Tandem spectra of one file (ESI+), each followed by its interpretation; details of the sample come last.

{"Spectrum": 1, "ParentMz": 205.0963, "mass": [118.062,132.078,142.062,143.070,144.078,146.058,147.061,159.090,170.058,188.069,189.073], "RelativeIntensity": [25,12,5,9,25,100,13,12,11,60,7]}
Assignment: Mass differences fit NH3 to 188.069, H2O + NH3 to 170.058, CH2O2 to 159.090. No confident formula. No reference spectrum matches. Elutes at 84 s.

{"Spectrum": 2, "ParentMz": 554.2833, "mass": [84.041,84.078,86.091,110.068,116.068,120.078,128.106,129.098,136.073,143.078,157.132,161.089,166.085,171.072,173.126,174.129,185.126,189.086,201.122,242.149,249.124,267.134,270.145,288.156,318.143,336.154,354.173,371.195], "RelativeIntensity": [5,7,32,4,20,24,5,11,14,16,6,25,22,15,100,8,5,16,31,5,5,25,17,8,17,7,5,7], "ann": ["","","","","","","","","","","","","C7H10N4O+•","","","","","","","C11H20N3O3+","C13H17N2O3+","C13H19N2O4+","C12H20N3O4+","C12H22N3O5+","","C16H22N3O5+","",""]}
Assignment: Likely formula C25H39N5O9 ([M+H]+, ion C25H40N5O9+). Estimated probability 0.87. Elutes at 220 s.
Chance of each structure for C25H39N5O9 [M+H]+: 7% CC(C)CC(NC(=O)C(N)CO)C(=O)NC(CO)C(=O)NC(C(=O)NC(Cc1ccccc1)C(=O)O)C(C)O (in silico); 4% CCC(C)C(NC(=O)C(N)CO)C(=O)NC(CO)C(=O)NC(C(=O)NC(Cc1ccccc1)C(=O)O)C(C)O (in silico); 89% none of these

{"Spectrum": 3, "ParentMz": 613.3923, "mass": [70.059,72.070,86.092,91.048,110.069,120.076,129.098,130.083,136.075,159.111,173.128,185.164,187.105,187.141,188.107,213.160,214.165,215.136,216.140,228.137,229.153,288.157,314.206,326.244,355.175,383.227,427.292,428.295], "RelativeIntensity": [10,5,22,6,7,12,12,6,8,6,7,57,56,12,6,100,12,23,12,7,6,24,16,15,6,7,15,9], "ann": ["","","","","","C3H10N3O2+","","","C8H10NO+","","C8H17N2O2+","C10H21N2O+","","","","C11H21N2O2+","","","","","","","C13H26N6O3+•","C17H32N3O3+","C18H27O7+","","C21H39N4O5+ loss of C8H14N2O3",""]}
Assignment: Likely formula C29H52N6O8 ([M+H]+, ion C29H53N6O8+). Likely class: Polypeptides. Estimated probability 0.86. Elutes at 232 s.

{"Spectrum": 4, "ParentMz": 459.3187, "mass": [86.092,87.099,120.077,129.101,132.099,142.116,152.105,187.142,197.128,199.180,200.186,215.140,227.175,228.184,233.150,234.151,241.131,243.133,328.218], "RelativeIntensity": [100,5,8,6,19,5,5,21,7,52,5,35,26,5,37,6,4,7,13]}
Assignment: Likely formula C22H42N4O6 ([M+H]+, ion C22H43N4O6+). Elutes at 253 s.

{"Spectrum": 5, "ParentMz": 585.3611, "mass": [70.060,84.075,86.090,110.066,120.077,127.082,129.098,143.118,159.090,173.127,183.150,197.130,201.122,202.130,215.138,216.139,258.146,259.146,343.233], "RelativeIntensity": [11,9,23,11,16,6,11,17,7,32,6,6,48,8,100,16,62,7,15], "ann": ["","","","","C3H10N3O2+","","","C7H15N2O+","","","C10H19N2O+","","","C7H16N5O2+","","","","","C16H31N4O4+"]}
Assignment: Likely formula C27H48N6O8 ([M+H]+, ion C27H49N6O8+). Likely class: Polypeptides. A better scan would help confirm this. Estimated probability 0.87. Elutes at 257 s.

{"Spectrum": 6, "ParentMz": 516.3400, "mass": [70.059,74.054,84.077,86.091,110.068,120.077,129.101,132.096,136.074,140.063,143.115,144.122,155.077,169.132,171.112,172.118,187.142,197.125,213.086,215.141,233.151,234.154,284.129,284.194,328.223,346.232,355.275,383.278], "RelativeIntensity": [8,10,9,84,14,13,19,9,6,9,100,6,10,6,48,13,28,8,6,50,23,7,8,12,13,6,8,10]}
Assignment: The ion is C24H46N5O7+. A better scan would help confirm this. Elutes at 270 s.

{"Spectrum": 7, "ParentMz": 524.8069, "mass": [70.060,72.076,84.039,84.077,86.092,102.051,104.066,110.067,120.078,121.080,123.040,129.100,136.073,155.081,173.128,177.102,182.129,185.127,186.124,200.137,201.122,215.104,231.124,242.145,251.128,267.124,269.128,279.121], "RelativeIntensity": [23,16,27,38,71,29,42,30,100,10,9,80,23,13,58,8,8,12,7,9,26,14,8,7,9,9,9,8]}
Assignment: Fragments with one fitting formula: 155.081 C7H11N2O2+. No confident formula. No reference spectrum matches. Elutes at 271 s.

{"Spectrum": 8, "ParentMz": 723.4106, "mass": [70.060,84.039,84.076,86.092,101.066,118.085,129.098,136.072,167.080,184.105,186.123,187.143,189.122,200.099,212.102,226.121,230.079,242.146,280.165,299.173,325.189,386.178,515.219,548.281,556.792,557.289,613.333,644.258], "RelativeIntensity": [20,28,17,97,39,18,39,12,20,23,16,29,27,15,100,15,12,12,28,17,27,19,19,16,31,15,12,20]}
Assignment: No confident formula. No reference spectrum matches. Elutes at 288 s.

{"Spectrum": 9, "ParentMz": 700.4254, "mass": [86.091,101.065,129.101,197.123,201.123,202.125,214.155,215.143,224.137,225.138,229.118,242.151,243.154,269.190,297.180,324.198,325.168,341.220,342.206,343.203,355.241,357.184,359.227,360.227,442.266,470.262,471.265,583.347], "RelativeIntensity": [31,10,10,6,90,9,16,6,6,6,100,70,16,6,6,8,6,24,33,16,7,11,19,6,6,38,10,11], "ann": ["","","","","C9H17N2O3+","","C10H20N3O2+","C15H19O+","","C15H17N2+","C10H17N2O4+","","","C19H25O+","C15H25N2O4+","","","","C21H28NO3+","C23H25N3+•","C27H31+","C25H25O2+","C14H29N7O4+•","C20H30N3O3+","","C21H36N5O7+","",""]}
Assignment: Likely formula C32H57N7O10 ([M+H]+, ion C32H58N7O10+). Likely class: Carboxylic acids and derivatives. Estimated probability 0.90. Elutes at 294 s.

{"Spectrum": 10, "ParentMz": 969.5768, "mass": [70.060,86.092,169.094,169.133,183.155,197.128,227.174,228.181,232.131,310.211,316.166,324.227,362.174,365.222,379.197,423.299,430.210,431.199,448.221,501.185,547.288,548.292,549.292,572.211,626.334,643.264,743.406,744.410], "RelativeIntensity": [9,11,20,20,5,28,24,6,6,6,19,26,5,15,12,8,17,15,5,7,100,33,7,9,6,5,26,10], "ann": ["","","","C9H17N2O+","","C10H17N2O2+","","","C10H14N7+","","C17H22N3O3+","","","C23H29N2O2+","","C23H35N8+","C22H24N9O+","","","","","","","","","","",""]}
Assignment: Ion formula probably C48H77N10O11+. Estimated probability 0.65. Elutes at 298 s.

{"Spectrum": 11, "ParentMz": 569.3670, "mass": [70.058,84.075,86.091,129.099,130.102,131.116,197.126,201.122,202.127,213.157,214.153,224.139,225.123,228.169,229.117,229.154,230.158,242.150,243.149,256.166,296.200,310.214,342.203,355.236,440.325,470.265,471.267,551.364], "RelativeIntensity": [11,9,47,45,8,11,9,100,11,8,29,8,10,25,40,87,15,42,7,9,7,8,13,9,11,10,7,8], "ann": ["","","","","","","","","","","","C11H18N3O2+","C11H17N2O3+","","C8H15N5O3+•","C11H21N2O3+","","C11H20N3O3+","C15H19N2O+","C12H22N3O3+","C20H26NO+","","C16H28N3O5+","","","","",""]}
Assignment: Likely formula C27H48N6O7 ([M+H]+, ion C27H49N6O7+). Estimated probability 0.70. Elutes at 316 s.

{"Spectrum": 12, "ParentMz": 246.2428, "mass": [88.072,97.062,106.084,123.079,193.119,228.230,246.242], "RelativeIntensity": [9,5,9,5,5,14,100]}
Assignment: The ion is C14H32NO2+. A better scan would help confirm this. Elutes at 324 s.

{"Spectrum": 13, "ParentMz": 387.1934, "mass": [83.044,101.057,123.079,139.069,175.013,176.024,193.025,227.048,231.075,275.067,331.133,332.130], "RelativeIntensity": [14,7,9,5,100,4,7,6,16,9,52,7], "ann": ["","","","","","","C8H5N2O4+ loss of C13H22O","","","C13H11N2O5+ loss of C8H16","",""]}
Assignment: Ion formula probably C21H27N2O5+. A better scan would help confirm this. Estimated probability 0.73. Elutes at 405 s.

{"Spectrum": 14, "ParentMz": 846.4411, "mass": [119.082,135.078,415.212,416.211,437.194,438.196], "RelativeIntensity": [22,4,8,6,100,20], "ann": ["","","C24H31O6+","C16H34NO11+","C26H29O6+",""]}
Assignment: Ion formula probably C48H64NO12+. This ion alone may not settle the call. Estimated probability 0.75. Elutes at 412 s.

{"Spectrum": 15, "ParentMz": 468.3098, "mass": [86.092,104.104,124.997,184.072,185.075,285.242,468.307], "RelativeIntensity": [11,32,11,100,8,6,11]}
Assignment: The ion is C22H47NO7P+. A better scan would help confirm this. Elutes at 422 s.

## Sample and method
Species: Homo sapiens
Mass spectrometer: maXis
Study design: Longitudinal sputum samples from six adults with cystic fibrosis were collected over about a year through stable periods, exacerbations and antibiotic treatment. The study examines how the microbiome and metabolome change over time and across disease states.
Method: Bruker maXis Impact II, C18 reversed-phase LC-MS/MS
Extract: ethyl acetate and methanol
Material: sputum
Clinical group: cystic fibrosis
Study: Longitudinal CF Sputum Samples
Keywords: Cystic Fibrosis
